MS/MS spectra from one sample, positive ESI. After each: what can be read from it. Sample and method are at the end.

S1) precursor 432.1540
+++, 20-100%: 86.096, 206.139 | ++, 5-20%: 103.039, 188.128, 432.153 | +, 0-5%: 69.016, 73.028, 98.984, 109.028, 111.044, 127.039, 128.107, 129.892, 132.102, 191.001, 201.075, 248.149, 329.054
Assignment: Fragments with one fitting formula: 103.039 C4H7O3+, 86.096 C5H12N+. Often a marker: 86.096 (leucine or isoleucine immonium); isomers are possible. Observed at 88 s.

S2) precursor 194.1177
+++, 20-100%: 79.054 [C6H7+ loss of C5H9NO2], 89.059, 93.070 [C7H9+ loss of C4H7NO2], 107.085 [C8H11+ loss of C3H5NO2], 110.071, 121.088 [C8H11N+•], 122.092, 135.044 [C8H7O2+ loss of C3H9N], 135.080 [C9H11O+ loss of C2H5NO], 136.047, 137.046, 138.066, 149.096 [C10H13O+ loss of CH3NO], 153.066, 166.082, 177.102 | ++, 5-20%: 91.054 [C7H7+ loss of C4H9NO2], 114.971
Assignment: Ion formula probably C11H16NO2+. Estimated probability 0.88. Observed at 89 s.

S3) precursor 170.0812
+++, 20-100%: 55.054 [C4H7+ loss of C4H5NO3], 55.934, 82.065 [C5H8N+ loss of C3H4O3], 83.049 [C5H7O+ loss of C3H5NO2], 92.049 [C6H6N+ loss of C2H6O3], 93.057 [C6H7N+•], 97.028 [C5H5O2+ loss of C3H7NO], 105.955, 110.060 [C6H8NO+ loss of C2H4O2], 111.044 [C6H7O2+ loss of C2H5NO], 114.971, 123.966, 124.075 [C7H10NO+ loss of CH2O2], 128.070 [C6H10NO2+ loss of C2H2O], 138.055 [C7H8NO2+ loss of CH4O], 146.982, 152.070 [C8H10NO2+ loss of H2O], 170.081 [C8H12NO3+ precursor]
Assignment: Ion formula probably C8H12NO3+. Estimated probability 0.76. Observed at 89 s.

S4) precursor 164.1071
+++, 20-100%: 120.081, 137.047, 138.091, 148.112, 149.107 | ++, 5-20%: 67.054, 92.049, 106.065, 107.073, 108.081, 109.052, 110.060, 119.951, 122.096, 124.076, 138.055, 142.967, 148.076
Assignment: Ion formula probably C10H14NO+. Some main peaks are unassigned, so the spectrum may be mixed. Observed at 92 s.

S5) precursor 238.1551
+++, 20-100%: 238.155 [C12H20N3O2+ precursor] | ++, 5-20%: 100.039 [C4H6NO2+ loss of C8H14N2], 140.070 [C7H10NO2+ loss of C5H10N2], 154.086 [C8H12NO2+ loss of C4H8N2] | +, 0-5%: 70.065 [C4H8N+ loss of C8H12N2O2], 84.044 [C4H6NO+ loss of C8H14N2O], 85.076 [C4H9N2+ loss of C8H11NO2], 99.091 [C5H11N2+ loss of C7H9NO2], 112.039 [C5H6NO2+ loss of C7H14N2], 130.050, 176.107 [C11H14NO+ loss of CH6N2O], 178.086 [C10H12NO2+ loss of C2H8N2], 192.087, 192.102 [C11H14NO2+ loss of CH6N2], 194.117 [C11H16NO2+ loss of CH4N2], 220.060, 220.097, 220.133
Assignment: Ion formula probably C12H20N3O2+. Estimated probability 0.58. Observed at 94 s.

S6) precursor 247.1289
+++, 20-100%: 72.081 [C4H10N+ valine immonium], 84.044 [C4H6NO+ loss of C6H13NO4], 118.086 [C5H12NO2+ from *NC(C(=O)O)C(C)C], 184.097 [C9H14NO3+ loss of CH5NO2] | ++, 5-20%: 130.050 [C5H8NO3+ from *C(=O)CCC(N)C(=O)O], 156.102 [C8H14NO2+ loss of C2H5NO3], 230.102 [C10H16NO5+ loss of NH3], 247.129 [C10H19N2O5+ precursor] | +, 0-5%: 55.054, 56.049, 102.055, 229.118
Assignment: [M+H]+ of C10H18N2O5, probably gamma-glutamylvaline, CC(C)C(NC(=O)CCC(N)C(=O)O)C(=O)O. Likely class: Carboxylic acids and derivatives. Estimated probability 0.71. Observed at 94 s.
Ranked candidates for C10H18N2O5 [M+H]+: gamma-glutamylvaline, CC(C)C(NC(=O)CCC(N)C(=O)O)C(=O)O (0.71); 2-amino-5-[[(1S)-1-carboxybutyl]amino]-5-oxopentanoic acid, CCCC(NC(=O)CCC(N)C(=O)O)C(=O)O (0.04); something else (0.25)

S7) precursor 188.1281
+++, 20-100%: 84.080 [C5H10N+ loss of C4H8O3], 112.075 [C6H10NO+ loss of C3H8O2], 130.086 [C6H12NO2+ loss of C3H6O] | ++, 5-20%: 55.054 [C4H7+ loss of C5H11NO3], 83.085 [C6H11+ loss of C3H7NO3], 170.117 [C9H16NO2+ loss of H2O], 188.128 [C9H18NO3+ precursor] | +, 0-5%: 57.070 [C4H9+ loss of C5H9NO3], 67.054, 69.070, 74.060, 83.049, 84.044, 85.064 [C5H9O+ loss of C4H9NO2], 107.085, 113.059 [C6H9O2+ loss of C3H9NO], 125.096, 128.070
Assignment: Tentatively CC(=O)CC(C)NCCCC(=O)O (C9H17NO3, [M+H]+). Estimated probability 0.56. Observed at 96 s.
Ranked candidates for C9H17NO3 [M+H]+: CC(=O)CC(C)NCCCC(=O)O (0.56); CC(=O)CC(C)NC(C)(C)C(=O)O (0.13); something else (0.31)

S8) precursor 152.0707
+++, 20-100%: 110.060 [C6H8NO+ loss of C2H2O], 124.076 [C7H10NO+ loss of CO], 134.060 [C8H8NO+ loss of H2O], 134.096, 152.071 [C8H10NO2+ precursor] | ++, 5-20%: 79.054 [C6H7+ loss of C2H3NO2], 106.065 [C7H8N+ loss of CH2O2], 110.035, 128.045, 135.030 | +, 0-5%: 82.065, 83.049, 96.044, 96.081, 107.049, 109.051, 119.073, 135.066
Assignment: Composition C8H10NO2+; not identified further. Estimated probability 1.00. Observed at 97 s.

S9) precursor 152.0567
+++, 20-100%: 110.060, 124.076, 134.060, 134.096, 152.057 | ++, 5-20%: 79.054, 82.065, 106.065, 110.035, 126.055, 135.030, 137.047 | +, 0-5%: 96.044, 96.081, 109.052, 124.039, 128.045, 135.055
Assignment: Composition C5H6N5O+; not identified further. Observed at 99 s.

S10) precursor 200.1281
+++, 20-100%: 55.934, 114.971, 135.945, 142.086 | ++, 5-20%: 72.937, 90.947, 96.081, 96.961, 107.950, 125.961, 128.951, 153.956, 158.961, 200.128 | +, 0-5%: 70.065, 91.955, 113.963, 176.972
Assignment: Ion formula probably C10H18NO3+. This spectrum alone may not be enough to confirm it. Some main peaks are unassigned, so the spectrum may be mixed. Observed at 99 s.

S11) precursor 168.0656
+++, 20-100%: 69.070 [C5H9+ loss of C3HNO3], 94.065 [C6H8N+ loss of C2H2O3], 110.096, 126.055 [C6H8NO2+ loss of C2H2O], 140.070 [C7H10NO2+ loss of CO], 150.091, 168.065 [C8H10NO3+ precursor] | ++, 5-20%: 67.054 [C5H7+ loss of C3H3NO3], 80.049 [C5H6N+ loss of C3H4O3], 84.959, 96.044 [C5H6NO+ loss of C3H4O2], 98.060 [C5H8NO+ loss of C3H2O2], 108.044 [C6H6NO+ loss of C2H4O2], 108.081, 122.060 [C7H8NO+ loss of CH2O2], 126.972, 136.076, 150.055 [C8H8NO2+ loss of H2O]
Assignment: Composition C8H10NO3+; not identified further. Estimated probability 0.98. Observed at 99 s.

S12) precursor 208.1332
+++, 20-100%: 149.059 [C9H9O2+ loss of C3H9N], 208.133 [C12H18NO2+ precursor] | ++, 5-20%: 84.959, 107.049 [C7H7O+ loss of C5H11NO], 120.081 [C8H10N+ loss of C4H8O2], 122.096 [C8H12N+ loss of C4H6O2], 148.075 [C9H10NO+ loss of C3H8O], 150.091 [C9H12NO+ loss of C3H6O], 162.091 [C10H12NO+ loss of C2H6O], 180.102 [C10H14NO2+ loss of C2H4], 184.969, 190.086, 190.122 [C12H16NO+ loss of H2O] | +, 0-5%: 87.044 [C4H7O2+ loss of C8H11N], 102.970, 122.060 [C7H8NO+ loss of C5H10O], 136.076 [C8H10NO+ loss of C4H8O], 162.128 [C11H16N+ loss of CH2O2]
Assignment: Ion formula probably C12H18NO2+. Estimated probability 0.82. Observed at 100 s.

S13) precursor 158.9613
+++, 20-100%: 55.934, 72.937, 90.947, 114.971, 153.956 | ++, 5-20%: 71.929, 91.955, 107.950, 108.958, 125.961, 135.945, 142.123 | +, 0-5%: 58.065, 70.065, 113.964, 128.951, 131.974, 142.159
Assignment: Likely inorganic or metal-containing ion. Estimated probability 0.80. Observed at 101 s.

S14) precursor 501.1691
+++, 20-100%: 429.147 [C16H26N2NaO10+ loss of C3H4O2], 501.168 [C19H30N2NaO12+ precursor] | ++, 5-20%: 226.068 [C8H13NNaO5+], 298.089 [C11H17NNaO7+] | +, 0-5%: 138.055, 208.058 [C8H11NNaO4+], 244.079 [C8H15NNaO6+], 351.116 [C14H20N2NaO7+ loss of C5H10O5], 411.137 [C16H24N2NaO9+ loss of C3H6O3]
Assignment: [M+Na]+ of C19H30N2O12, probably (NAG)(anNAM)-None, CC(=O)NC1C(OC2C3COC(O3)C(NC(C)=O)C2OC(C)C(=O)O)OC(CO)C(O)C1O. Estimated probability 0.77. Observed at 101 s.
Ranked candidates for C19H30N2O12 [M+Na]+: (NAG)(anNAM)-None, CC(=O)NC1C(OC2C3COC(O3)C(NC(C)=O)C2OC(C)C(=O)O)OC(CO)C(O)C1O (0.77); something else (0.23)

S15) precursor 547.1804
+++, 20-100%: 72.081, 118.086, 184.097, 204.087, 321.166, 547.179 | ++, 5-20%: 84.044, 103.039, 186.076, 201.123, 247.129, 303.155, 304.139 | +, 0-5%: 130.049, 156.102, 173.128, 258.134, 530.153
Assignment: Fragments with one fitting formula: 118.086 C5H12NO2+, 103.039 C4H7O3+, 84.044 C4H6NO+, 72.081 C4H10N+. Often a marker: 84.044 (glutamate or glutamine fragment); isomers are possible. Tentative formulas, best first: C26H28N4NaO8+ (score 0.40, explains 100%). Observed at 102 s.

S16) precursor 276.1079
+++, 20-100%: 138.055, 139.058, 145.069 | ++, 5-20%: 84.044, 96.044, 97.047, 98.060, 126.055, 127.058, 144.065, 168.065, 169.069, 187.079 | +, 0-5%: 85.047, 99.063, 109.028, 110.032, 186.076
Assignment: Composition C11H18NO7+; not identified further. Some main peaks are unassigned, so the spectrum may be mixed. Observed at 104 s.

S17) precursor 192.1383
+++, 20-100%: 58.065 [C3H8N+ dimethyliminium], 105.070 [C8H9+ loss of C4H9NO], 133.065 [C9H9O+ from *Cc1ccc(C(C)=O)cc1], 192.138 [C12H18NO+ precursor] | ++, 5-20%: 146.060 | +, 0-5%: 79.054, 94.065, 118.065, 132.044, 132.081, 134.096, 146.096, 150.091, 164.071, 164.107, 174.055, 174.091, 174.128
Assignment: [M]+ of C12H18NO, probably (4-acetylphenyl)methyl-trimethylazanium, CC(=O)c1ccc(C[N+](C)(C)C)cc1. Estimated probability 0.74. Observed at 106 s.
Ranked candidates for C12H18NO [M]+: (4-acetylphenyl)methyl-trimethylazanium, CC(=O)c1ccc(C[N+](C)(C)C)cc1 (0.74); something else (0.26)

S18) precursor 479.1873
+++, 20-100%: 126.055 [C6H8NO2+], 138.055 [C7H8NO2+], 139.058, 168.065 [C8H10NO3+], 186.076 [C8H12NO4+], 204.087 [C8H14NO5+], 205.090, 206.091 | ++, 5-20%: 127.058, 140.059, 144.065 [C6H10NO3+], 145.069, 169.069, 170.070, 187.079, 188.081 | +, 0-5%: 98.060 [C5H8NO+], 278.112
Assignment: Likely (NAG)(NAM)-None, CC(=O)NC1C(OC2C(CO)OC(O)C(NC(C)=O)C2OC(C)C(=O)O)OC(CO)C(O)C1O or a close isomer (C19H32N2O13, [M+H-H2O]+). This scan alone may not settle the call. Estimated probability 0.72. Observed at 106 s.
Ranked candidates: (NAG)(NAM)-None, CC(=O)NC1C(OC2C(CO)OC(O)C(NC(C)=O)C2OC(C)C(=O)O)OC(CO)C(O)C1O as [M+H-H2O]+ (0.13); (NAG)(anNAM)-None, CC(=O)NC1C(OC2C3COC(O3)C(NC(C)=O)C2OC(C)C(=O)O)OC(CO)C(O)C1O as [M+H]+ (0.04); something else (0.83)

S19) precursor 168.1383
+++, 20-100%: 168.138 [C10H18NO+ precursor] | ++, 5-20%: 55.054 [C4H7+ loss of C6H11NO], 83.085 [C6H11+ loss of C4H7NO], 94.065 [C6H8N+ loss of C4H10O], 96.044 [C5H6NO+ loss of C5H12], 98.060 [C5H8NO+ loss of C5H10], 109.101 [C8H13+ loss of C2H5NO], 110.096 [C7H12N+ loss of C3H6O], 111.080 [C7H11O+ loss of C3H7N], 122.060, 126.055, 126.128 [C8H16N+ loss of C2H2O], 138.055, 140.034, 150.091 | +, 0-5%: 69.070 [C5H9+ loss of C5H9NO], 150.055, 151.112 [C10H15O+ loss of NH3]
Assignment: Ion C10H18NO+, likely [M+H]+ of C10H17NO; structure open. Estimated probability 0.84. Observed at 109 s.

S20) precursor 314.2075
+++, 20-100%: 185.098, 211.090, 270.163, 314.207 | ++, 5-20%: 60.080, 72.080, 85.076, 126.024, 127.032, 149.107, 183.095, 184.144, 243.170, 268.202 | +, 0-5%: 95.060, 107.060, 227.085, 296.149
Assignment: Ion formula probably C15H28N3O4+. This spectrum alone may not be enough to confirm it. Observed at 109 s.

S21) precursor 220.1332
+++, 20-100%: 220.133 [C13H18NO2+ precursor] | ++, 5-20%: 133.088, 202.122 [C13H16NO+ loss of H2O] | +, 0-5%: 86.060 [C4H8NO+ loss of C9H10O], 88.039 [C3H6NO2+ loss of C10H12], 120.080 [C8H10N+ loss of C5H8O2], 132.081 [C9H10N+ loss of C4H8O2], 136.062, 150.091 [C9H12NO+ loss of C4H6O], 160.075 [C10H10NO+ loss of C3H8O], 162.091 [C10H12NO+ loss of C3H6O], 164.107 [C10H14NO+ loss of C3H4O], 174.091 [C11H12NO+ loss of C2H6O], 174.127 [C12H16N+ loss of CH2O2], 177.078 [C10H11NO2+•], 178.086 [C10H12NO2+ loss of C3H6], 192.102 [C11H14NO2+ loss of C2H4], 202.086
Assignment: [M+H]+ of C13H17NO2, probably alminoprofen, C=C(C)CNc1ccc(C(C)C(=O)O)cc1. Estimated probability 0.77. Observed at 109 s.
Ranked candidates for C13H17NO2 [M+H]+: alminoprofen, C=C(C)CNc1ccc(C(C)C(=O)O)cc1 (0.77); Dihydrosecurinine, O=C1CC2=CCC3CC2(O1)C1CCCCN31 (0.14); something else (0.09)

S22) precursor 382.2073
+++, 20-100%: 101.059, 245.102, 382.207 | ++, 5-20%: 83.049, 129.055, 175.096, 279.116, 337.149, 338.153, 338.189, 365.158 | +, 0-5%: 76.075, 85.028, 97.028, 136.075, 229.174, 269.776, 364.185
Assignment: Fragments with one fitting formula: 129.055 C6H9O3+, 101.059 C5H9O2+, 83.049 C5H7O+. Tentative formulas, best first: C16H32NO9+ (score 0.46, explains 52%). Observed at 110 s.

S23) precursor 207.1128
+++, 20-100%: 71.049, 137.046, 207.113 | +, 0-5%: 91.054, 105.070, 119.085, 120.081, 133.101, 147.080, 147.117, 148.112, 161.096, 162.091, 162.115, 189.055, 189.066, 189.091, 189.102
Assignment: Ion formula probably C11H15N2O2+. Observed at 110 s.

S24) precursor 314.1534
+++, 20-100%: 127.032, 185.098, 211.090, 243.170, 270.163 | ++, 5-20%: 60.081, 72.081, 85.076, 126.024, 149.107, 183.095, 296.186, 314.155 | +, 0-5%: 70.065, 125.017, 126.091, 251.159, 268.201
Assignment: Precursor loses CO2 to 270.163. Tentative formulas, best first: C14H24N3O3S+ (score 0.70, explains 89%). If right, neutral C14H23N3O3S, [M+H]+. If C14H24N3O3S+: peaks explained: 270.163 C13H24N3OS+, 243.170 C12H23N2O3+, 211.090 C10H15N2OS+, 183.095 C9H15N2S+, 149.107 C9H13N2+, 127.032 C5H7N2S+, 85.076 C4H9N2+, 72.081 C4H10N+, 60.081 C3H10N+. Observed at 111 s.

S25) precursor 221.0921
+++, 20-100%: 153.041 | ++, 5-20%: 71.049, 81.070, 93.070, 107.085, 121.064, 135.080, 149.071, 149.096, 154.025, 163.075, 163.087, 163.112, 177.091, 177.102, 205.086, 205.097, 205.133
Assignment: Composition C11H13N2O3+; not identified further. This scan alone may not settle the call. Observed at 111 s.

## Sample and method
Acquired on: Orbitrap Fusion Lumos
Preparation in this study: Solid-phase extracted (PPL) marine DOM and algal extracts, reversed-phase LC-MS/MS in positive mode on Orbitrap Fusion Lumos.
Run details: method: positive mode, MS2, Orbitrap Fusion Lumos; material: algal extract
Data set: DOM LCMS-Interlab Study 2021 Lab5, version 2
